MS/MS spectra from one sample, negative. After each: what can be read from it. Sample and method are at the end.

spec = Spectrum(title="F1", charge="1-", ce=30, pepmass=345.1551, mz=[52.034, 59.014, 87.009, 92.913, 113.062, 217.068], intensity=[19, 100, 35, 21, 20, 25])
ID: Ion formula C16H25O8-; adduct and structure open. A better scan would help confirm this. RT 1203 s.
Annotated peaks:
  87.009 C3H3O3-
  59.014 C2H3O2-

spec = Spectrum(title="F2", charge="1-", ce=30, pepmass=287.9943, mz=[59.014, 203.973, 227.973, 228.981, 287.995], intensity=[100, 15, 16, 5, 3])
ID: Mass differences fit C2H4O2 to 227.973. Tentative formulas, best first: C8H8N3O5P2- (score 0.61, explains 100%); C6H11NO8PS- (score 0.20, explains 90%). If right, neutral C8H9N3O5P2, [M-H]-. If C8H8N3O5P2-: assigned ions: 227.973 C6H4N3O3P2-, 203.973 C4H4N3O3P2-, 59.014 C2H3O2-. RT 1204 s.

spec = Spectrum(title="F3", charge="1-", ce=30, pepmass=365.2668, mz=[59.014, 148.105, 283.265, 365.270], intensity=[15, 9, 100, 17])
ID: Tentative composition C20H38NaO4-. Another ion of the same compound would help confirm this. RT 1203 s.
Annotated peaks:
  365.270 precursor
  283.265 C18H35O2- (C2H3NaO2 lost)
  59.014 C2H3O2-

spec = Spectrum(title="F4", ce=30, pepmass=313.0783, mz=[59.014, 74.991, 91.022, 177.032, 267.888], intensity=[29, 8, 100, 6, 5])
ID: Tentative formulas, best first: C11H21O6S2- (score 0.82, explains 79%). If right, neutral C11H22O6S2, [M-H]-. If C11H21O6S2-: peaks explained: 91.022 C3H7OS-, 74.991 C2H3OS-, 59.014 C2H3O2-. The spectrum may be mixed. RT 1205 s.

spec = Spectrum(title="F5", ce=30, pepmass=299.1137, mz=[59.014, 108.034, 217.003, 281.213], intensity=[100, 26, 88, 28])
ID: Tentative composition C14H19O7-. A better scan would help confirm this. The spectrum may be mixed. RT 1205 s.

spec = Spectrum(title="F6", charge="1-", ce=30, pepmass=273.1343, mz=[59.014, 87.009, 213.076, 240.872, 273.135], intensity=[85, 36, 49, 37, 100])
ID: Tentative composition C13H21O6-. RT 1204 s.
Annotated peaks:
  273.135 precursor
  213.076 C10H13O5- (C3H8O lost)
  87.009 C3H3O3-
  59.014 C2H3O2-

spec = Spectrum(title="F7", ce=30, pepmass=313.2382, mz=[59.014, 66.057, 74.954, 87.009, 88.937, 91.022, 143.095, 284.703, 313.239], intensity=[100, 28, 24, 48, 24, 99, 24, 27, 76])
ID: Tentative composition C18H33O4-. A better scan would help confirm this. The spectrum may be mixed. RT 1200 s.

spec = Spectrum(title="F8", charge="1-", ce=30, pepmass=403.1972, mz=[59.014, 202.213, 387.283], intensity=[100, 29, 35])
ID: Ion formula C19H31O9-; adduct and structure open. A better scan would help confirm this. The spectrum may be mixed. RT 1204 s.
Annotated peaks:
  59.014 C2H3O2-

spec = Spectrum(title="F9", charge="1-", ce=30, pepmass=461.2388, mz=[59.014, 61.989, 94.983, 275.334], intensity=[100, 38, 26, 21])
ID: Tentative composition C22H37O10-. The spectrum may be mixed. RT 1200 s.
Annotated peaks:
  59.014 C2H3O2-

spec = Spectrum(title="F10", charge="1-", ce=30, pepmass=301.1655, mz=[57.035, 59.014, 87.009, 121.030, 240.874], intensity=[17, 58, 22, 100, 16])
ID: Tentative composition C15H25O6-. The spectrum may be mixed. RT 1203 s.
Annotated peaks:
  121.030 C7H5O2-
  87.009 C3H3O3-
  59.014 C2H3O2-
  57.035 C3H5O-

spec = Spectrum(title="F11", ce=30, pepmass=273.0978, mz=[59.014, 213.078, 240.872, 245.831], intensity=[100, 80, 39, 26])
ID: Tentative composition C12H17O7-. The spectrum may be mixed. RT 1203 s.

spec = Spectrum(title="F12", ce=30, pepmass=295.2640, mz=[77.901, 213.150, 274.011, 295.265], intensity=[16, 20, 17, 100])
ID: Tentative composition C19H35O2-. May be an in-source fragment. The spectrum may be mixed. RT 1202 s.

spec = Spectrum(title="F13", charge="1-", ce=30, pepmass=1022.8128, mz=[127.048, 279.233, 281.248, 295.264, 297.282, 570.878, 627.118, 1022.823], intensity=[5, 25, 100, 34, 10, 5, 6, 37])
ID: Tentative composition C60H113NO9P-. Class: Glycerophospholipids. RT 1202 s.
Annotated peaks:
  1022.823 precursor
  295.264 C19H35O2-
  281.248 C18H33O2-
  279.233 C18H31O2-

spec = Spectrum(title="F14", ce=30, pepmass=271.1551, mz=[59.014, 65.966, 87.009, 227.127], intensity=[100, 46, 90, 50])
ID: Tentative composition C14H23O5-. A better scan would help confirm this. The spectrum may be mixed. RT 1205 s.
Annotated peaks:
  87.009 C3H3O3-
  59.014 C2H3O2-

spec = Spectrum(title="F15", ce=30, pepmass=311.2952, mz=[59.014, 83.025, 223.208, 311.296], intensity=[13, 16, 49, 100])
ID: Tentative composition C20H39O2-. The spectrum may be mixed. RT 1202 s.
Annotated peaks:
  311.296 precursor
  223.208 C15H27O- (C5H12O lost)
  59.014 C2H3O2-

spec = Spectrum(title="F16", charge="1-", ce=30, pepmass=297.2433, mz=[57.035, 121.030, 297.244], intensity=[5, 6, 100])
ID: Ion formula C18H33O3-; adduct and structure open. RT 1203 s.

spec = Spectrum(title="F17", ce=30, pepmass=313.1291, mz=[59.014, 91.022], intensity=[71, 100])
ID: Ion formula C15H21O7-; adduct and structure open. Another ion of the same compound would help confirm this. The spectrum may be mixed. RT 1202 s.

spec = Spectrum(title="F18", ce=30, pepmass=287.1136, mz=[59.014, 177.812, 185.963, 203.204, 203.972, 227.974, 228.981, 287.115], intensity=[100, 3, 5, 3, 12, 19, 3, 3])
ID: Tentative composition C13H19O7-. May be an in-source fragment. The spectrum may be mixed. RT 1205 s.
Annotated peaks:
  287.115 precursor
  59.014 C2H3O2-

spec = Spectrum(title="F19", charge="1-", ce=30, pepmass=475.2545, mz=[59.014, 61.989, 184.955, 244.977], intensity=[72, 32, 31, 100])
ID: Tentative composition C23H39O10-. Another ion of the same compound would help confirm this. Much of the strong signal is not assigned to this ion. The spectrum may be mixed. RT 1202 s.

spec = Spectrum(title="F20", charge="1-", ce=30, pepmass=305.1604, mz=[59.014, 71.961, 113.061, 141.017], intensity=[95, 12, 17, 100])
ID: Ion formula C14H25O7-; adduct and structure open. Another ion of the same compound would help confirm this. Much of the strong signal is not assigned to this ion. The spectrum may be mixed. RT 1204 s.

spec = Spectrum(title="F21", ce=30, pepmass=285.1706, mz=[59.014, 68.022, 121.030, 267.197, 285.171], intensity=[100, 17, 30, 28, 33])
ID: Tentative composition C15H25O5-. The spectrum may be mixed. RT 1202 s.
Annotated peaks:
  285.171 precursor
  121.030 C7H5O2-
  59.014 C2H3O2-

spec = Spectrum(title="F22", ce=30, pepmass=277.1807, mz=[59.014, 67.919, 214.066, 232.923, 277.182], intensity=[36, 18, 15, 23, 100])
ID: Ion formula C17H25O3-; adduct and structure open. RT 1205 s.

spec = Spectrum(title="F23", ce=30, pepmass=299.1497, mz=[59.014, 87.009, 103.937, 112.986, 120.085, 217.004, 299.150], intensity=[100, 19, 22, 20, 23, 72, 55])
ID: Tentative composition C15H23O6-. A better scan would help confirm this. The spectrum may be mixed. RT 1201 s.

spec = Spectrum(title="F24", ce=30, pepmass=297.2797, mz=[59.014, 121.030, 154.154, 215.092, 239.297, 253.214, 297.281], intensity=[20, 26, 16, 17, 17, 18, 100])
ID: Tentative composition C19H37O2-. A better scan would help confirm this. The spectrum may be mixed. RT 1201 s.

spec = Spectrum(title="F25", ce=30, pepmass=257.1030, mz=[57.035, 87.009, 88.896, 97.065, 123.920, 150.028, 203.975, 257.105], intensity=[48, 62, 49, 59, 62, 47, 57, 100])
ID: Tentative composition C12H17O6-. A better scan would help confirm this. The spectrum may be mixed. RT 1204 s.

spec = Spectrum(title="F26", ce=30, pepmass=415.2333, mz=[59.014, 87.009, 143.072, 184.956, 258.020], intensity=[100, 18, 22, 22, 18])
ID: Ion formula C21H35O8-; adduct and structure open. A better scan would help confirm this. The spectrum may be mixed. RT 1201 s.
Annotated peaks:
  87.009 C3H3O3-
  59.014 C2H3O2-

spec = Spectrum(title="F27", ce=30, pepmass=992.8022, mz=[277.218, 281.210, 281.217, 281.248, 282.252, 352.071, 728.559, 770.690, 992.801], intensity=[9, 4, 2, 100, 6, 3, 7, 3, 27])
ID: Ion C59H111NO8P-, likely [M-H]- of C59H112NO8P; structure open. Class: Glycerophospholipids. RT 1205 s.
Possible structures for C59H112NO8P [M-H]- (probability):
  CCCCCCC=CCCCCCCCCCC(=O)NCCOP(=O)(O)OCC(COC=CCCCCCCCCCCCCCCCC)OC(=O)CCCCC=CCCCCCCCCCCC: 15%
  not listed: 85%
Annotated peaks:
  992.801 precursor
  728.559 C41H79NO7P-
  281.248 C18H33O2-
  277.218 C18H29O2-

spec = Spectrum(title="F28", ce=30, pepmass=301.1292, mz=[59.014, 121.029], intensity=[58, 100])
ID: Ion formula C14H21O7-; adduct and structure open. A better scan would help confirm this. The spectrum may be mixed. RT 1204 s.
Annotated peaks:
  121.029 C7H5O2-
  59.014 C2H3O2-

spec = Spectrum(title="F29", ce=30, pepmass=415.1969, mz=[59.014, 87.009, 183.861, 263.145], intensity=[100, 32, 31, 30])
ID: Tentative composition C20H31O9-. The spectrum may be mixed. RT 1202 s.
Annotated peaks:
  263.145 C19H19O-
  87.009 C3H3O3-
  59.014 C2H3O2-

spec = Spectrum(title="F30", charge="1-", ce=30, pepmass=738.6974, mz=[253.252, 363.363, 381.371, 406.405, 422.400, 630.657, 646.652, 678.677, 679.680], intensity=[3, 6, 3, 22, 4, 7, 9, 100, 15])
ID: Tentatively the lipid Cer 44:0;O2 (C44H89NO3, [M+CH3COO]-). RT 1203 s.
Annotated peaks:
  678.677 C44H88NO3- (C2H4O2 lost)
  646.652 C43H84NO2- (C3H8O3 lost)
  630.657 C43H84NO-
  422.400 C27H52NO2-
  406.405 C27H52NO-
  363.363 C25H47O-

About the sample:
Sample origin: Caenorhabditis elegans
Acquired on: Thermo Orbitrap ID-X Tribrid
This injection: method: negative mode lipidomics, C18; genotype: wild type; time: day 1 adult; material: whole worms (day 1 adults); medium: NGM plates with OP50, 51 mM NaCl; chromatography: Reversed phase; Thermo Accucore Vanquish C18+ UHPLC (100 x 2.1mm, 1.5um)
Dataset: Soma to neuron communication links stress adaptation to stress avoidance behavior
